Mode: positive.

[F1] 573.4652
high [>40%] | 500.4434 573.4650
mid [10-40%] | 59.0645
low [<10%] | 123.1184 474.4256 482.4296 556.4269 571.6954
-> Tentative composition C35H66KO3+. Another ion of the same compound would help confirm this. It comes off at 473 s.

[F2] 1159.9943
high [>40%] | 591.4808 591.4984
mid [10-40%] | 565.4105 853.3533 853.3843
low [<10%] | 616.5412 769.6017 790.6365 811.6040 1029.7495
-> Tentative composition C70H136NaO10+. Another ion of the same compound would help confirm this. Some main peaks are unassigned, so the spectrum may be mixed. It comes off at 475 s.

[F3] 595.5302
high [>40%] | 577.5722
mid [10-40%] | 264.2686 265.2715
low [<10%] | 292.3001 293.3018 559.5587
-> Tentative composition C37H71O5+. Some main peaks are unassigned, so the spectrum may be mixed. It comes off at 478 s.

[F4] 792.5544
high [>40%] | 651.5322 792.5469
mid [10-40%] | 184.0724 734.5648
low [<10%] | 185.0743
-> Composition C45H79NO8P+; not identified further. It comes off at 479 s.

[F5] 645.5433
high [>40%] | 645.5433 [C41H73O5+ (precursor)]
mid [10-40%] | 287.2364 [C20H31O+] 341.3044 [C21H41O3+]
low [<10%] | 171.1166 185.1306 189.1640 [C14H21+] 203.1784 [C15H23+] 245.2257 [C18H29+] 259.2054 259.2411 [C19H31+] 269.2247 361.2731 [C23H37O3+] 627.5331 [C41H71O4+ loss of H2O]
-> Tentative composition C41H73O5+. It comes off at 484 s.

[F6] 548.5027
high [>40%] | 149.0604 [C9H9O2+] 419.3518 [C27H47O3+] 475.4138 [C31H55O3+ loss of C4H11N] 548.5038 [C35H66NO3+ (precursor)]
mid [10-40%] | 107.0492 [C7H7O+] 167.0693 [C9H11O3+] 531.4815
low [<10%] | 163.1103 205.1212 [C13H17O2+] 219.1754 [C15H23O+] 490.2371
-> [M+NH4]+ of C35H62O3; probably Irganox 1076, CCCCCCCCCCCCCCCCCCOC(=O)CCc1cc(C(C)(C)C)c(O)c(C(C)(C)C)c1 or a near isomer. Confidence 0.87. It comes off at 485 s.
Structure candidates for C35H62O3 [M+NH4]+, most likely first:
Irganox 1076, CCCCCCCCCCCCCCCCCCOC(=O)CCc1cc(C(C)(C)C)c(O)c(C(C)(C)C)c1 (0.39)
octadecyl 3-(2,3-ditert-butyl-4-hydroxyphenyl)propanoate, CCCCCCCCCCCCCCCCCCOC(=O)CCc1ccc(O)c(C(C)(C)C)c1C(C)(C)C (0.03)
other (0.58)

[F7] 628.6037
high [>40%] | 628.6001 [C42H78NO2+ (precursor)]
mid [10-40%] | 262.2522 [C18H32N+]
low [<10%] | 250.2517 [C17H32N+] 264.2673 [C18H34N+] 280.2643 [C18H34NO+] 411.3448 598.5873 610.5864
-> Tentatively the lipid Cer 42:3;O2 (C42H79NO3, [M+H-H2O]+). This scan alone may not settle the call. Confidence 0.56. It comes off at 485 s.

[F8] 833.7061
high [>40%] | 833.7086 [C47H98N2O7P+ (precursor)]
mid [10-40%] | 184.0730 [C5H15NO4P+]
low [<10%] | 774.5186
-> Tentatively the lipid SM 42:0;O3 (C47H97N2O7P, [M+H]+). This scan alone may not settle the call. Confidence 0.56. It comes off at 487 s.

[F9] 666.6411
high [>40%] | 648.6267 [C42H82NO3+ loss of H2O] 666.6422 [C42H84NO4+ (precursor)]
mid [10-40%] | 551.5055 [C35H67O4+] 630.6183 [C42H80NO2+ loss of 2 H2O] 631.5665 649.5524
low [<10%] | 252.2690 [C17H34N+] 264.2719 282.2767 291.2580 341.3081 [C24H39N+•] 342.2995 [C20H40NO3+] 343.3091 363.2914 364.2986 618.6277 649.4748 649.5766
-> C42H84NO4+; most likely C42H83NO4 as [M+H]+. No structure assigned. This scan alone may not settle the call. Confidence 0.86. It comes off at 491 s.

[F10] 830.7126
high [>40%] | 650.6429 [C42H84NO3+] 668.6528 [C42H86NO4+]
mid [10-40%] | 184.0736 [C9H12O4+•] 771.4880 772.6139
low [<10%] | 632.6223 647.4766 647.4978 689.6311 [C41H85O7+] 715.6444 787.5569 787.5814 812.7477 827.9902
-> Tentative composition C48H96NO9+. Confidence 0.58. It comes off at 502 s.

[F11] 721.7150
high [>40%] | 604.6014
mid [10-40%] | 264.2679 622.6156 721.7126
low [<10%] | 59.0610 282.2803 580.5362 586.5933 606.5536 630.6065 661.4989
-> Ranked ion formulas (unconfirmed): C46H93N2O3+ (60% of fragment height). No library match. It comes off at 507 s.

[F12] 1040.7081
high [>40%] | 1040.7029 [C62H100NNaO8P+ (precursor)]
mid [10-40%] | 857.6384 981.6299 [C59H91NaO8P+ loss of C3H9N]
low [<10%] | 835.6552 1037.3861
-> Probably PC 54:12, C62H100NO8P, as [M+Na]+. Confidence 0.88. It comes off at 507 s.

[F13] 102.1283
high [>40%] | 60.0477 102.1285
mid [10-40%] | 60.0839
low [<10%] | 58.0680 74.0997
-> Tentative composition C6H16N+. It comes off at 532 s.

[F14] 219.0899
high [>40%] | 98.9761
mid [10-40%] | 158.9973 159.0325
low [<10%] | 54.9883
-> Likely metal adduct ion. Confidence 0.71. It comes off at 532 s.

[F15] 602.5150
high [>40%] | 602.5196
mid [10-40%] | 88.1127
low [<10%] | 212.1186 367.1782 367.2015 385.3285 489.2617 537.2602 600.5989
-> Small ions: 88.1127 C5H14N+. Ranked ion formulas (unconfirmed): C38H68NO4+ (43% of fragment height). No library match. It comes off at 540 s.

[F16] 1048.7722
high [>40%] | 1048.7705 [C64H107NO8P+ (precursor)]
mid [10-40%] | 184.0729 [C5H15NO4P+]
low [<10%] | 125.0002 [C2H6O4P+] 738.5455 1045.4226
-> Tentative composition C64H107NO8P+. Confidence 0.52. It comes off at 548 s.

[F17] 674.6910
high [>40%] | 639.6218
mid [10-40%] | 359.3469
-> Likely inorganic or metal-containing ion. Confidence 0.80. It comes off at 555 s.

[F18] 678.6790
high [>40%] | 643.6371 [C44H83O2+ loss of H2O + NH3]
mid [10-40%] | 660.6633 [C44H86NO2+ loss of H2O] 678.6741 [C44H88NO3+ (precursor)]
low [<10%] | 361.3540 362.3580 363.3620 641.6319 642.6375
-> Tentatively the lipid Cer 44:1;O2 (C44H87NO3, [M+H]+). Confidence 0.65. It comes off at 555 s.

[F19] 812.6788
high [>40%] | 197.0806 [C10H13O4+] 627.5323 [C41H71O4+] 795.6257
mid [10-40%] | 184.0727 [C9H12O4+•] 753.5306
low [<10%] | 135.1160 [C10H15+] 149.1311 161.1320 [C12H17+] 163.1457 177.1647 [C13H21+] 189.1619 203.1802 [C15H23+] 237.1109 [C13H17O4+] 263.1256 341.3106 629.5407 671.5001 777.6152
-> Tentative composition C51H90NO6+. This scan alone may not settle the call. Confidence 0.52. It comes off at 557 s.

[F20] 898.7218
high [>40%] | 898.7233 [C59H96NO5+ (precursor)]
mid [10-40%] | 553.4605 [C37H61O3+] 881.7012 [C59H93O5+ loss of NH3]
low [<10%] | 184.0731 [C9H12O4+•] 293.2227 311.2354 [C22H31O+] 385.2744 [C25H37O3+] 477.4131 479.4196 555.4809 761.4905 761.5160 791.5455 810.5832 811.5994 821.5900 863.6956 [C59H91O4+ loss of H2O + NH3]
-> Tentative composition C59H96NO5+. It comes off at 558 s.

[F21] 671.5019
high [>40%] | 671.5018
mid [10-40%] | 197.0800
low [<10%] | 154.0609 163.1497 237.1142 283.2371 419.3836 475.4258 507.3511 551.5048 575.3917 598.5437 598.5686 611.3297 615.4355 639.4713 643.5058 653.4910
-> Precursor loses H2O to 653.4910. Small ions: 154.0609 C6H8N3O2+. Ranked ion formulas (unconfirmed): C40H67N2O6+ (69% of fragment height). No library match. It comes off at 566 s.

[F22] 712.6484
high [>40%] | 495.4388 [C31H59O4+] 712.6426 [C43H86NO6+ (precursor)]
mid [10-40%] | 411.3472 [C25H47O4+] 439.3760 [C27H51O4+] 467.4067 [C29H55O4+] 551.5007 [C35H67O4+]
low [<10%] | 183.1738 523.4709 [C33H63O4+] 579.5308
-> Tentative composition C43H86NO6+. It comes off at 568 s.

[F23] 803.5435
high [>40%] | 413.2659 [C24H38NaO4+] 803.5377 [C48H76NaO8+ (precursor)]
-> Tentative composition C48H76NaO8+. Confidence 0.77. It comes off at 568 s.

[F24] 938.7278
high [>40%] | 938.7236 [C61H96NO6+ (precursor)]
mid [10-40%] | 593.4545 [C39H61O4+]
low [<10%] | 184.0712 385.2739 [C25H37O3+] 695.5040 [C47H67O4+] 753.5535 753.5900 797.5161 806.5643 807.5759 [C53H77NO5+•] 828.5435 837.5347 837.6190 856.5734 878.6358 880.5856 921.6931 [C61H93O6+ loss of NH3] 921.7309
-> Tentative composition C61H96NO6+. It comes off at 572 s.

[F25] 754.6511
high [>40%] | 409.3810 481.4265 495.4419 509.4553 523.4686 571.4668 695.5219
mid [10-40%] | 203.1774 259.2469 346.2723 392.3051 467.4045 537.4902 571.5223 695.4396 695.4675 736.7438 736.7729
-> No formula scored well. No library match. It comes off at 583 s.

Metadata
Organism or sample type: Mus musculus
Study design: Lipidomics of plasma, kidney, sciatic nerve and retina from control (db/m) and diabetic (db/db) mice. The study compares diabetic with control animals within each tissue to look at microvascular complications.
Enos background: +/+
Genotype: db/db
Health: diabetic
Material: retina
Study: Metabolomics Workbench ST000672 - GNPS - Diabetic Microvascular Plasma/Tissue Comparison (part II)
